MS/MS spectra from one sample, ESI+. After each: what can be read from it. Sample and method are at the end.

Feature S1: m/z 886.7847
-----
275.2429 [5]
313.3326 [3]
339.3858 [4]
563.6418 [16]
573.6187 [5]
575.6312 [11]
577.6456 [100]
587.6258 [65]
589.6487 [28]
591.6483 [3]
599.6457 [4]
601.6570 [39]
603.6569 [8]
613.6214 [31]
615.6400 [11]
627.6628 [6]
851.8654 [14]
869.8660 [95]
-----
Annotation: Tentative composition C56H104NO6+. RT = 4222 s

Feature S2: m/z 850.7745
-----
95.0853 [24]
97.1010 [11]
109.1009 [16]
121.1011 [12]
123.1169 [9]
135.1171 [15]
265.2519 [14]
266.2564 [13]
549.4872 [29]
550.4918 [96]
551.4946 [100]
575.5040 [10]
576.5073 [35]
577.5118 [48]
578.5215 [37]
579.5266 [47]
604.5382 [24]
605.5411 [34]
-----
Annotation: Tentative composition C53H102NO6+. What was isolated is the M+2 isotope of that ion. RT = 4226 s

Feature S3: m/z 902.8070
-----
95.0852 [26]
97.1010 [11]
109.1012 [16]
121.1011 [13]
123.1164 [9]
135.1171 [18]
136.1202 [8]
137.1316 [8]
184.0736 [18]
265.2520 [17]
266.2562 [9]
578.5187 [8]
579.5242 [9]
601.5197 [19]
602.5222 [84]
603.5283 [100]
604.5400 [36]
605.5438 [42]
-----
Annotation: Small ions: 135.1171 C10H15+, 123.1164 C9H15+, 121.1011 C9H13+, 109.1012 C8H13+, 97.1010 C7H13+, 95.0852 C7H11+. RT = 4240 s

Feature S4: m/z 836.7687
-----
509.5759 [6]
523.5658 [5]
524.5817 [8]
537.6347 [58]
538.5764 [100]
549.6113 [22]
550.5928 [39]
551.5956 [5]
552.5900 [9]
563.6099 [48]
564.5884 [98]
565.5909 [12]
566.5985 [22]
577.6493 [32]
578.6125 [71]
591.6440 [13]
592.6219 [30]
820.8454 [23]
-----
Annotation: Tentative composition C52H102NO6+. RT = 4243 s

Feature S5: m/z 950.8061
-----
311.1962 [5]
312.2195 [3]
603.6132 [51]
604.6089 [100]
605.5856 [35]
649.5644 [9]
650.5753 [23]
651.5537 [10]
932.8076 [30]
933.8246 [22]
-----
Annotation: Tentative composition C61H106NO6+. What was isolated is the M+2 isotope of that ion. RT = 4211 s

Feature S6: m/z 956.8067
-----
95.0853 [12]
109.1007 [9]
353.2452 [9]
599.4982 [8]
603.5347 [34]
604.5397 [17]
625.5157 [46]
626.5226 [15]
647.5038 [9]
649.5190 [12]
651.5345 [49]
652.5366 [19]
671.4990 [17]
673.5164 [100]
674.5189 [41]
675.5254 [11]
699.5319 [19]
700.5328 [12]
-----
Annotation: Tentative composition C63H106NO5+. Another ion of the same compound would help confirm this. Confidence 0.56. RT = 4238 s.
Annotated peaks: 700.5328 C46H70NO4+; 699.5319 C47H71O4+; 673.5164 C45H69O4+; 651.5345 C43H71O4+; 649.5190 C43H69O4+; 647.5038 C43H67O4+; 603.5347 C39H71O4+; 109.1007 C8H13+; 95.0853 C7H11+

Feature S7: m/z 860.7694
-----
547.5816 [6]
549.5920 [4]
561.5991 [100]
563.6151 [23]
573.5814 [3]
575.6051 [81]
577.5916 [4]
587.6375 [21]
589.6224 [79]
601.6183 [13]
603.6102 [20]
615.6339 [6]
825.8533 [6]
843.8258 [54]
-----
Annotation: Tentative composition C54H102NO6+. RT = 4211 s

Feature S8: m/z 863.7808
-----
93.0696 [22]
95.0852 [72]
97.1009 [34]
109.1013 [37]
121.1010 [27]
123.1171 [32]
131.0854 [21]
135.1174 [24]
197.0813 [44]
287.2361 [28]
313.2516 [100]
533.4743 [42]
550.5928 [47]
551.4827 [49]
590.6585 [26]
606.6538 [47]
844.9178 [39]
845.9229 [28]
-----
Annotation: Tentative composition C53H103N2O6+. Another ion of the same compound would help confirm this. Confidence 0.64. RT = 4223 s.
Annotated peaks: 606.6538 C41H84NO+; 590.6585 C41H84N+; 550.5928 C37H76NO+; 313.2516 C22H33O+; 287.2361 C20H31O+; 197.0813 C10H13O4+; 135.1174 C10H15+; 131.0854 C10H11+; 123.1171 C9H15+; 121.1010 C9H13+; 109.1013 C8H13+; 97.1009 C7H13+; 95.0852 C7H11+; 93.0696 C7H9+

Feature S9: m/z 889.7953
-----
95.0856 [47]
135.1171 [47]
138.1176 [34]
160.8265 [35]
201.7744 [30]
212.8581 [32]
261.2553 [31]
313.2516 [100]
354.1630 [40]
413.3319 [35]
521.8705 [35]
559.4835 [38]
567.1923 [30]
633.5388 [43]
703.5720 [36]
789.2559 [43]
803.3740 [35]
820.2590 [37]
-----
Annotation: Tentative composition C55H105N2O6+. Another ion of the same compound would help confirm this. RT = 4227 s

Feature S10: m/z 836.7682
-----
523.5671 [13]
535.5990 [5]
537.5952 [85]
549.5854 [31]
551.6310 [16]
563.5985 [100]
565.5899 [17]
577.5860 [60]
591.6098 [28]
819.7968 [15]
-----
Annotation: Ion formula C52H102NO6+; adduct and structure open. This scan alone may not settle the call. Confidence 0.98. RT = 4244 s.
Annotated peaks: 591.6098 C40H79O2+; 565.5899 C38H77O2+; 537.5952 C37H77O+

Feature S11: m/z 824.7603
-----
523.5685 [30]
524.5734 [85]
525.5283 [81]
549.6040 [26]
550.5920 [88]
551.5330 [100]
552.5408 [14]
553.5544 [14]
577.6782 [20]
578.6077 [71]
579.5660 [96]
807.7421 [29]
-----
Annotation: Tentative composition C51H100NO6+. What was isolated is the M+2 isotope of that ion. RT = 4220 s

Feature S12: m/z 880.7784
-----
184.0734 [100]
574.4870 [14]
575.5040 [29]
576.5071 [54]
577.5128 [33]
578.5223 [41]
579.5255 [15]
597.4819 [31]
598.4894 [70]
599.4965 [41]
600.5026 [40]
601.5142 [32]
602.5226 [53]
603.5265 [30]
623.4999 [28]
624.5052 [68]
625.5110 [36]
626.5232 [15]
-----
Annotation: Unassigned. RT = 4245 s

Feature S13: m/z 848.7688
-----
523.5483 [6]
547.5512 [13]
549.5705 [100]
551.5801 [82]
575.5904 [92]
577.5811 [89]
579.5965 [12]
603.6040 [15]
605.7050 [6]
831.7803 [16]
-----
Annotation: Tentative composition C53H102NO6+. RT = 4250 s

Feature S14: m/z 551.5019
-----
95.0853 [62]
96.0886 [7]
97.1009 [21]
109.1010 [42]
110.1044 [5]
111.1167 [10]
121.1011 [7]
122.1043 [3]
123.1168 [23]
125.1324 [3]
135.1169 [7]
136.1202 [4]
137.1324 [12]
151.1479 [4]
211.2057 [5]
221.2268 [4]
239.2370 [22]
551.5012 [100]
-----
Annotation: Tentative composition C35H67O4+. This scan alone may not settle the call. Confidence 0.80. RT = 4228 s.
Annotated peaks: 551.5012 C35H67O4+ (precursor); 239.2370 C16H31O+; 221.2268 C16H29+; 211.2057 C14H27O+; 151.1479 C11H19+; 137.1324 C10H17+; 135.1169 C10H15+; 125.1324 C9H17+; 123.1168 C9H15+; 121.1011 C9H13+; 111.1167 C8H15+; 109.1010 C8H13+; 97.1009 C7H13+; 95.0853 C7H11+

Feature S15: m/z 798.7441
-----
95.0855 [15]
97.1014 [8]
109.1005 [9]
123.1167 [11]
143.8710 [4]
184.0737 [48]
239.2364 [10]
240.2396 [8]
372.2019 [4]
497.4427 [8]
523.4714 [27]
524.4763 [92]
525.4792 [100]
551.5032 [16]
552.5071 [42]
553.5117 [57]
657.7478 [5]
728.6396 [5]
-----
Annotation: Small ions: 123.1167 C9H15+, 109.1005 C8H13+, 97.1014 C7H13+, 95.0855 C7H11+. RT = 4227 s

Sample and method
Sample origin: Homo sapiens
MS platform: LTQ Orbitrap Velos
This injection: material: Calu-3 2B4 cells; treatment: MERS-CoV expressing RFP infection; method: lipidomics, positive mode; time: 3 hours
Study: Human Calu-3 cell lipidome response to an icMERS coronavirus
Tags: omics, lipidomics, MERS-CoV, CoronaMassKB
Accession: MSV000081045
